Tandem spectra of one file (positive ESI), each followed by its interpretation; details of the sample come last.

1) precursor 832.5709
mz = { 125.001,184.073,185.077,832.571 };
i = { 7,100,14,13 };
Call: Best ion formula, uncertain: C46H82NNaO8P+. Likely class: Glycerophospholipids. The selected precursor is its M+2 isotope peak. RT 14.6 min. CE 15.

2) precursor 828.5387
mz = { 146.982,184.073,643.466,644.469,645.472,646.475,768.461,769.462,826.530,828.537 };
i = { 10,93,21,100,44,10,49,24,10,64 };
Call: Best ion formula, uncertain: C46H78NNaO8P+. Likely class: Glycerophospholipids. The selected precursor is its M+2 isotope peak. RT 14.3 min. CE 15.

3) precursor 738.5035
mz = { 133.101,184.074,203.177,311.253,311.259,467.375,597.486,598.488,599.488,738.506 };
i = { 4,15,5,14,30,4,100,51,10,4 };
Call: Composition C41H73NO8P+; not identified further. RT 14.7 min. CE 15.

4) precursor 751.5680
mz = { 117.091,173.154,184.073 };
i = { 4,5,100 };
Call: Reads as multiply charged ion. This ion alone may not settle the call. The spectrum may be mixed. RT 14.5 min. CE 15.

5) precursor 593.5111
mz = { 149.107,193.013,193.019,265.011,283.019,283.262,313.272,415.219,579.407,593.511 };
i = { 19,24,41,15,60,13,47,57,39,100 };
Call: Low-mass fragments fit 149.107 C9H13N2+. RT 14.9 min. CE 15.

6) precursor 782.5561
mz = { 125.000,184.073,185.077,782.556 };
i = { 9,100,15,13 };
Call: Likely the lipid PC 36:5 (C44H78NO8P, [M+H]+). The selected precursor is its M+2 isotope peak. RT 14.7 min. CE 15.

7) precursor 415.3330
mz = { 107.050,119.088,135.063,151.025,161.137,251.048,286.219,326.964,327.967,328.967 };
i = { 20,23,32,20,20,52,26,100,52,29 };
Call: Low-mass fragments fit 107.050 C7H7O+. RT 14.8 min. CE 15.

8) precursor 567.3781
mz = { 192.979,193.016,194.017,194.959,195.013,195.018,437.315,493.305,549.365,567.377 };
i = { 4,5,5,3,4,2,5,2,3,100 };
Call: Formula candidates: C26H55N4O7S+ (score 0.31, explains 83%). RT 14.8 min. CE 15.

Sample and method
Instrument: Waters SYNAPT G2-S
